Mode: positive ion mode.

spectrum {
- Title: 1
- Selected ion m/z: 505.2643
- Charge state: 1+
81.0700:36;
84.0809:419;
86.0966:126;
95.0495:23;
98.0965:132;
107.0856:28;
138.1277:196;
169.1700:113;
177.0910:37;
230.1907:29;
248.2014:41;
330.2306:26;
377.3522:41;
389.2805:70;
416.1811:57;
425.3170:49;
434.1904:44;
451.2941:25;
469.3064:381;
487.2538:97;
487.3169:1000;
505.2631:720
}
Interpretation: By mass alone: 169.1700 C10H21N2+, 138.1277 C9H16N+, 98.0965 C6H12N+, 86.0966 C5H12N+, 84.0809 C5H10N+. Often a marker: 84.0809 (lysine or pipecolate immonium); isomers are possible. tR 409 s.

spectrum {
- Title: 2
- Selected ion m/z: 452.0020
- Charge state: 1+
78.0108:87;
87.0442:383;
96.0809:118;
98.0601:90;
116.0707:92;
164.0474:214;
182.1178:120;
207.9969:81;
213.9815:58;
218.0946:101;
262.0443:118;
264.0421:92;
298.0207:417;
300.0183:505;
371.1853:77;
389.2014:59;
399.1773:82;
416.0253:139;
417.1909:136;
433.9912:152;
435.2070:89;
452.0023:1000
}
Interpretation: Neutral losses: H2O to 433.9912, HCl to 416.0253. By mass alone: 116.0707 C5H10NO2+, 98.0601 C5H8NO+, 96.0809 C6H10N+, 87.0442 C4H7O2+. Formula candidates: C10H17ClN3O11P2+ 0.13. tR 412 s.

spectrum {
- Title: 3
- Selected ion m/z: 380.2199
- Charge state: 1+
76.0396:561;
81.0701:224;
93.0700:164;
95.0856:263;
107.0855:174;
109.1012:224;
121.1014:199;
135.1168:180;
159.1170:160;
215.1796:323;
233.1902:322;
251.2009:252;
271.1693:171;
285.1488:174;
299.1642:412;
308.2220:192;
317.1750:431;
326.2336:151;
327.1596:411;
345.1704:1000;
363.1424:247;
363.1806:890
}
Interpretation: By mass alone: 159.1170 C12H15+, 135.1168 C10H15+, 121.1014 C9H13+, 109.1012 C8H13+, 107.0855 C8H11+, 95.0856 C7H11+, 93.0700 C7H9+, 81.0701 C6H9+, 76.0396 C2H6NO2+. Formula candidates: C17H35NO6P+ 0.09. tR 413 s.

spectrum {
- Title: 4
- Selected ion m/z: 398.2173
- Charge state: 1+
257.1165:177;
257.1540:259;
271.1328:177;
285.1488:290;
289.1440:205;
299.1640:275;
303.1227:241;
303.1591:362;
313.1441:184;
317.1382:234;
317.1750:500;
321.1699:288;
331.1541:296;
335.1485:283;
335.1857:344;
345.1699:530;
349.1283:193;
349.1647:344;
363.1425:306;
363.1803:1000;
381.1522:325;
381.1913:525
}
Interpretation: Neutral losses: NH3 to 381.1913, H2O + NH3 to 363.1803. Formula candidates: C20H32NO7+ 0.87. Assuming C20H32NO7+: peaks explained: 381.1913 C20H29O7+, 363.1803 C20H27O6+, 349.1647 C19H25O6+, 345.1699 C20H25O5+, 335.1857 C19H27O5+, 335.1485 C18H23O6+, 331.1541 C19H23O5+, 321.1699 C18H25O5+, 317.1750 C19H25O4+, 317.1382 C18H21O5+, 313.1441 C19H21O4+, 303.1591 C18H23O4+, 303.1227 C17H19O5+, 299.1640 C19H23O3+, 289.1440 C17H21O4+, 285.1488 C18H21O3+, 271.1328 C17H19O3+, 257.1540 C17H21O2+. tR 420 s.

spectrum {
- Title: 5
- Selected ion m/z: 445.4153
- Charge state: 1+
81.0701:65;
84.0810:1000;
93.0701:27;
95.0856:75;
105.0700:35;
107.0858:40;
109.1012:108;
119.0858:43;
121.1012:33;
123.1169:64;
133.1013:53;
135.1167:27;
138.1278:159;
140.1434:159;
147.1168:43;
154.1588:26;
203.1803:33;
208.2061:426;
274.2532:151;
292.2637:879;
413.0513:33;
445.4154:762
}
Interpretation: C29H53N2O+; most likely C29H52N2O as [M+H]+. No structure assigned. tR 433 s.
Chance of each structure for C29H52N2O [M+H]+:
0.16 CC(C)=CCNCCCCN(CC=C(C)C)CC1C(C)=CCC2C(C)(C)C(O)CCC12C
0.84 other
Assigned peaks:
m/z 81.0701 C6H9+
m/z 84.0810 C5H10N+
m/z 95.0856 C7H11+
m/z 107.0858 C8H11+
m/z 109.1012 C8H13+
m/z 119.0858 C9H11+
m/z 123.1169 C9H15+
m/z 133.1013 C10H13+
m/z 138.1278 C9H16N+
m/z 140.1434 C9H18N+
m/z 147.1168 C11H15+
m/z 208.2061 C14H26N+
m/z 274.2532 C19H32N+
m/z 292.2637 C19H34NO+
m/z 445.4154 precursor

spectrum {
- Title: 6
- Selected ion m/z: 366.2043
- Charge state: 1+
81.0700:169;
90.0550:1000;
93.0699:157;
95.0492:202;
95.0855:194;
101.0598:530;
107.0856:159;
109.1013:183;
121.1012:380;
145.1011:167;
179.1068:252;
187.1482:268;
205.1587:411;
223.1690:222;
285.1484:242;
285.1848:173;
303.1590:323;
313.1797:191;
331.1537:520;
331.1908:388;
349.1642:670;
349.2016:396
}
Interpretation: By mass alone: 145.1011 C11H13+, 121.1012 C9H13+, 109.1013 C8H13+, 107.0856 C8H11+, 101.0598 C5H9O2+, 95.0855 C7H11+, 95.0492 C6H7O+, 93.0699 C7H9+, 90.0550 C3H8NO2+, 81.0700 C6H9+. tR 442 s.

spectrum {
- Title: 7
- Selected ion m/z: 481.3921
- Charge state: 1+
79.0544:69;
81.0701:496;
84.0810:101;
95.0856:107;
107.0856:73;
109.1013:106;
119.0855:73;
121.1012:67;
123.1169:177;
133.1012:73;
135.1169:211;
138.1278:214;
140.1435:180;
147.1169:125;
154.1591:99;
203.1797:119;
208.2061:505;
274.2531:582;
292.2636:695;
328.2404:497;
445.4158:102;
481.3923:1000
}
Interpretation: Neutral losses: HCl to 445.4158. By mass alone: 154.1591 C10H20N+, 147.1169 C11H15+, 140.1435 C9H18N+, 138.1278 C9H16N+, 135.1169 C10H15+, 133.1012 C10H13+, 123.1169 C9H15+, 121.1012 C9H13+, 119.0855 C9H11+, 109.1013 C8H13+, 107.0856 C8H11+, 95.0856 C7H11+, 84.0810 C5H10N+, 81.0701 C6H9+, 79.0544 C6H7+. Formula candidates: C29H54ClN2O+ 0.08. tR 442 s.

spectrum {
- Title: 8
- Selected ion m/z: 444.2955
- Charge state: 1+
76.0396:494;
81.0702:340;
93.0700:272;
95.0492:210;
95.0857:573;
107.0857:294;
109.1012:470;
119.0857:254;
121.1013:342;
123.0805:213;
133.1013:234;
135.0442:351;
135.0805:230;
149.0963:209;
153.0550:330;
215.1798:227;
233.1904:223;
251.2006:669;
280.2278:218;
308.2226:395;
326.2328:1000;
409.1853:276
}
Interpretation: Tentative composition C23H42NO7+. tR 444 s.
Assigned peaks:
m/z 76.0396 C2H6NO2+
m/z 81.0702 C6H9+
m/z 93.0700 C7H9+
m/z 95.0492 C6H7O+
m/z 95.0857 C7H11+
m/z 107.0857 C8H11+
m/z 109.1012 C8H13+
m/z 119.0857 C9H11+
m/z 121.1013 C9H13+
m/z 123.0805 C8H11O+
m/z 133.1013 C10H13+
m/z 135.0442 C8H7O2+
m/z 135.0805 C9H11O+
m/z 149.0963 C10H13O+
m/z 153.0550 C8H9O3+
m/z 215.1798 C16H23+
m/z 233.1904 C16H25O+
m/z 251.2006 C16H27O2+
m/z 280.2278 C17H30NO2+
m/z 308.2226 C18H30NO3+
m/z 326.2328 C18H32NO4+

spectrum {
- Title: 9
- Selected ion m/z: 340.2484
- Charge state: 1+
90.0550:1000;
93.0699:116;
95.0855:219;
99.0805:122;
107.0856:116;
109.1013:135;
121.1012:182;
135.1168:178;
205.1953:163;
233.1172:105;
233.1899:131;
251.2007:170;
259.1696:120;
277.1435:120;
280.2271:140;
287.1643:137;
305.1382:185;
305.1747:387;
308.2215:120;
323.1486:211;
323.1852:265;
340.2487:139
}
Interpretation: C19H34NO4+; most likely C19H33NO4 as [M+H]+. No structure assigned. tR 445 s.
Assigned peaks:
m/z 90.0550 C3H8NO2+
m/z 93.0699 C7H9+
m/z 95.0855 C7H11+
m/z 99.0805 C6H11O+
m/z 107.0856 C8H11+
m/z 109.1013 C8H13+
m/z 121.1012 C9H13+
m/z 135.1168 C10H15+
m/z 205.1953 C15H25+
m/z 233.1899 C16H25O+
m/z 251.2007 C16H27O2+
m/z 259.1696 C17H23O2+
m/z 280.2271 C17H30NO2+
m/z 308.2215 C18H30NO3+
m/z 340.2487 precursor

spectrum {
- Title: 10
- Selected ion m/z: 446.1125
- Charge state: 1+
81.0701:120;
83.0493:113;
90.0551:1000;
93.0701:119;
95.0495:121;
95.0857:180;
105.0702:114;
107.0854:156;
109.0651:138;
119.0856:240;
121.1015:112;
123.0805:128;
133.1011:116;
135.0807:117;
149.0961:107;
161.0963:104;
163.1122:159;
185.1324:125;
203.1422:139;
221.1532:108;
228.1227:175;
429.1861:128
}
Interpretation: By mass alone: 163.1122 C11H15O+, 149.0961 C10H13O+, 135.0807 C9H11O+, 133.1011 C10H13+, 123.0805 C8H11O+, 121.1015 C9H13+, 119.0856 C9H11+, 109.0651 C7H9O+, 107.0854 C8H11+, 105.0702 C8H9+, 95.0857 C7H11+, 95.0495 C6H7O+, 93.0701 C7H9+, 90.0551 C3H8NO2+, 83.0493 C5H7O+, 81.0701 C6H9+. tR 452 s.

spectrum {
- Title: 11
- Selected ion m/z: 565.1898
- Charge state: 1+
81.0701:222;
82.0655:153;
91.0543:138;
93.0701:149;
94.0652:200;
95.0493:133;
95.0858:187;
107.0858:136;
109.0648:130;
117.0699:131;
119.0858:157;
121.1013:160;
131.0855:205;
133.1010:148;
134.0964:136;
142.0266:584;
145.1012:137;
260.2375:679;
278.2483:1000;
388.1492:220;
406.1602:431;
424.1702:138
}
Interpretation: Neutral losses: C2H8NO4P to 424.1702. By mass alone: 145.1012 C11H13+, 134.0964 C9H12N+, 133.1010 C10H13+, 131.0855 C10H11+, 121.1013 C9H13+, 119.0858 C9H11+, 117.0699 C9H9+, 109.0648 C7H9O+, 107.0858 C8H11+, 95.0858 C7H11+, 95.0493 C6H7O+, 94.0652 C6H8N+, 93.0701 C7H9+, 91.0543 C7H7+, 82.0655 C5H8N+, 81.0701 C6H9+. tR 454 s.

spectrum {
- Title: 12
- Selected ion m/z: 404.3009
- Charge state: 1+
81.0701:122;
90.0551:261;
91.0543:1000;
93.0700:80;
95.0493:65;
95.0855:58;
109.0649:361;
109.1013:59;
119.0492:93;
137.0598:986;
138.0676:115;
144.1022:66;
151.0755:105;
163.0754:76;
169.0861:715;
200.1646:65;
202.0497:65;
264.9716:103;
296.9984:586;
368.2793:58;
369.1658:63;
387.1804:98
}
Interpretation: Tentative composition C21H42NO6+. The call may need more than this one scan. tR 456 s.
Assigned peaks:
m/z 81.0701 C6H9+
m/z 91.0543 C7H7+
m/z 93.0700 C7H9+
m/z 95.0493 C6H7O+
m/z 95.0855 C7H11+
m/z 109.0649 C7H9O+
m/z 109.1013 C8H13+
m/z 119.0492 C8H7O+
m/z 137.0598 C8H9O2+
m/z 138.0676 C8H10O2+•
m/z 151.0755 C9H11O2+
m/z 163.0754 C10H11O2+
m/z 169.0861 C9H13O3+
m/z 200.1646 C11H22NO2+
m/z 368.2793 C21H38NO4+

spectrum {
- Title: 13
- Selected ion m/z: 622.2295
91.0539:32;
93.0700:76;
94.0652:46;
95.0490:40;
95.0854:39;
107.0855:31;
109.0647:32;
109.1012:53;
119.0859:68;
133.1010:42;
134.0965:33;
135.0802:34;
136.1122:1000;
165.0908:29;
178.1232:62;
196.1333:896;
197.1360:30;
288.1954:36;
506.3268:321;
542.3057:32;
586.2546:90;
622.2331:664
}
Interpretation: By mass alone: 136.1122 C9H14N+, 119.0859 C9H11+, 109.1012 C8H13+, 93.0700 C7H9+. tR 459 s.

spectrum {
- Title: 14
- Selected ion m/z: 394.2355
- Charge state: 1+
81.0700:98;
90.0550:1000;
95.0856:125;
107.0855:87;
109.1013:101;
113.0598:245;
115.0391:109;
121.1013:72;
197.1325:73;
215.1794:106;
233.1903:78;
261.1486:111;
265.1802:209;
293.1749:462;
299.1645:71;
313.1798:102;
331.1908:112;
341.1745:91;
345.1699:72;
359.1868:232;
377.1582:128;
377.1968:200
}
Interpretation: Formula candidates: C18H37NO6P+ 0.76. Top candidate: [M+H]+ of C18H36NO6P. Assuming C18H37NO6P+: fragment formulas: 265.1802 C16H25O3+, 261.1486 C16H21O3+, 233.1903 C16H25O+, 215.1794 C16H23+, 197.1325 C15H17+, 121.1013 C9H13+, 115.0391 C5H7O3+, 113.0598 C6H9O2+, 109.1013 C8H13+, 107.0855 C8H11+, 95.0856 C7H11+, 90.0550 C3H8NO2+, 81.0700 C6H9+. tR 460 s.

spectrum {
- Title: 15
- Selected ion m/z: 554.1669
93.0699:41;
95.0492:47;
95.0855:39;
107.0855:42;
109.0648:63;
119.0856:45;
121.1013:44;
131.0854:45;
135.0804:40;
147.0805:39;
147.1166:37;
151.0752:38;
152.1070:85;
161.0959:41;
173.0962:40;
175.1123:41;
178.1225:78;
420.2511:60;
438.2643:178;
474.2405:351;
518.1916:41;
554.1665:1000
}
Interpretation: Neutral losses: HCl to 518.1916. By mass alone: 152.1070 C9H14NO+, 147.1166 C11H15+, 135.0804 C9H11O+, 131.0854 C10H11+, 121.1013 C9H13+, 119.0856 C9H11+, 109.0648 C7H9O+, 107.0855 C8H11+, 95.0855 C7H11+, 95.0492 C6H7O+, 93.0699 C7H9+. tR 464 s.

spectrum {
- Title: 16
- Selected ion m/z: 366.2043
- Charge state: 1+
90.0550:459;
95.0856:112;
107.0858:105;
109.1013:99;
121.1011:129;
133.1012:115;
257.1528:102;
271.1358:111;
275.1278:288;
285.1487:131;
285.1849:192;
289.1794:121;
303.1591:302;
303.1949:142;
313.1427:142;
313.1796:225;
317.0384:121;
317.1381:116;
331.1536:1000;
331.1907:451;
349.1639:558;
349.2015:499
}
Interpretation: By mass alone: 133.1012 C10H13+, 121.1011 C9H13+, 109.1013 C8H13+, 107.0858 C8H11+, 95.0856 C7H11+, 90.0550 C3H8NO2+. tR 466 s.

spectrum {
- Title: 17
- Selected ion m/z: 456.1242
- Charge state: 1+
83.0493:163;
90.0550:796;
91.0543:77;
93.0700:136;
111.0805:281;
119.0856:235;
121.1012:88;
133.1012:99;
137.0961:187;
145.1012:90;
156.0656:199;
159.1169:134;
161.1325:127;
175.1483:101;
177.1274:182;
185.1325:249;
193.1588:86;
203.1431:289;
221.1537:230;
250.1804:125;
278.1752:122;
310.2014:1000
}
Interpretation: By mass alone: 161.1325 C12H17+, 159.1169 C12H15+, 156.0656 C7H10NO3+, 145.1012 C11H13+, 137.0961 C9H13O+, 133.1012 C10H13+, 121.1012 C9H13+, 119.0856 C9H11+, 111.0805 C7H11O+, 93.0700 C7H9+, 91.0543 C7H7+, 90.0550 C3H8NO2+, 83.0493 C5H7O+. tR 467 s.

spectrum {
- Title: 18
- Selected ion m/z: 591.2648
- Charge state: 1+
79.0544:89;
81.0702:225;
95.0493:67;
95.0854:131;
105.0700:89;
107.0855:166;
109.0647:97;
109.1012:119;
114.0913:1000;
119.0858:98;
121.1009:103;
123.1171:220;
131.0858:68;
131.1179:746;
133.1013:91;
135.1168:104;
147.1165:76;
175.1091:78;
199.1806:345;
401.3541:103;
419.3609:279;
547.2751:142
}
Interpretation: Neutral losses: CO2 to 547.2751. By mass alone: 147.1165 C11H15+, 135.1168 C10H15+, 133.1013 C10H13+, 131.1179 C6H15N2O+, 131.0858 C10H11+, 123.1171 C9H15+, 121.1009 C9H13+, 119.0858 C9H11+, 114.0913 C6H12NO+, 109.1012 C8H13+, 109.0647 C7H9O+, 107.0855 C8H11+, 105.0700 C8H9+, 95.0854 C7H11+, 95.0493 C6H7O+, 81.0702 C6H9+, 79.0544 C6H7+. tR 478 s.

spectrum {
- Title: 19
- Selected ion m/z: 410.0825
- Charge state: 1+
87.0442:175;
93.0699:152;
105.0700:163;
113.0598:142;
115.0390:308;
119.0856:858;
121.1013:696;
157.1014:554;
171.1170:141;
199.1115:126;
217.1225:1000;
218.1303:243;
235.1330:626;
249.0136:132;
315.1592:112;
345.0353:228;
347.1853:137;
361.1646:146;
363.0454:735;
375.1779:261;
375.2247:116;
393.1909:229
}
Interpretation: By mass alone: 171.1170 C13H15+, 157.1014 C12H13+, 121.1013 C9H13+, 119.0856 C9H11+, 115.0390 C5H7O3+, 113.0598 C6H9O2+, 105.0700 C8H9+, 93.0699 C7H9+, 87.0442 C4H7O2+. Formula candidates: C19H21ClNO5S+ 0.17. tR 480 s.

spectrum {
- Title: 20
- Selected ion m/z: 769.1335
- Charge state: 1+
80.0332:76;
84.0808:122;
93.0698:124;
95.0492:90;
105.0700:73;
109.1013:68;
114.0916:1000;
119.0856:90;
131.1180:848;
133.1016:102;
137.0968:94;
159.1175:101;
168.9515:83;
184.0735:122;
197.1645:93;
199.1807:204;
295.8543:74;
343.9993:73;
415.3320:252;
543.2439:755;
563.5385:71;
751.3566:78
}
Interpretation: By mass alone: 133.1016 C10H13+, 131.1180 C6H15N2O+, 119.0856 C9H11+, 114.0916 C6H12NO+, 109.1013 C8H13+, 105.0700 C8H9+, 95.0492 C6H7O+, 93.0698 C7H9+, 84.0808 C5H10N+. tR 485 s.

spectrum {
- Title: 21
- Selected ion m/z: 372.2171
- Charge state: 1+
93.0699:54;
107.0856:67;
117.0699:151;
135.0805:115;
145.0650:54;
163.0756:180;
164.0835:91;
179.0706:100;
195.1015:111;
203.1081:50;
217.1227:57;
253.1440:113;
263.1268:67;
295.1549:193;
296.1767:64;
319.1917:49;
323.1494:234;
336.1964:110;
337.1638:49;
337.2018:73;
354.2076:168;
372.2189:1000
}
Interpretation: The ion is C22H30NO4+. tR 486 s.
Assigned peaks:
m/z 93.0699 C7H9+
m/z 107.0856 C8H11+
m/z 117.0699 C9H9+
m/z 135.0805 C9H11O+
m/z 145.0650 C10H9O+
m/z 163.0756 C10H11O2+
m/z 164.0835 C10H12O2+•
m/z 179.0706 C10H11O3+
m/z 195.1015 C11H15O3+
m/z 217.1227 C14H17O2+
m/z 253.1440 C14H21O4+
m/z 296.1767 C20H24O2+•
m/z 336.1964 C22H26NO2+
m/z 354.2076 C22H28NO3+
m/z 372.2189 precursor

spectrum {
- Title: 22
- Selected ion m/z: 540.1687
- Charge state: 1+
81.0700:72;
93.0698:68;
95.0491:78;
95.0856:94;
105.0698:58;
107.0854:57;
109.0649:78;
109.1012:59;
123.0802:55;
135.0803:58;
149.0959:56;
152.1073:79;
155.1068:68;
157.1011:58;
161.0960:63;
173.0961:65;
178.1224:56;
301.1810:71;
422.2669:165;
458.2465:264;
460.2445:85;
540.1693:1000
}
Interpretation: By mass alone: 157.1011 C12H13+, 155.1068 C9H15O2+, 152.1073 C9H14NO+, 149.0959 C10H13O+, 135.0803 C9H11O+, 123.0802 C8H11O+, 109.1012 C8H13+, 109.0649 C7H9O+, 107.0854 C8H11+, 105.0698 C8H9+, 95.0856 C7H11+, 95.0491 C6H7O+, 93.0698 C7H9+, 81.0700 C6H9+. tR 492 s.

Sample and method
Source given for the study: Ocean Environmental Samples
Acquired on: Q Exactive
Study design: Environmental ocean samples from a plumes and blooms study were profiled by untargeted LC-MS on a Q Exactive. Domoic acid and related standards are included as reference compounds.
This injection: method: Q Exactive LC-MS
Study: 220420 PlumesBlooms EnvMetabOrbi
Tags: Ocean
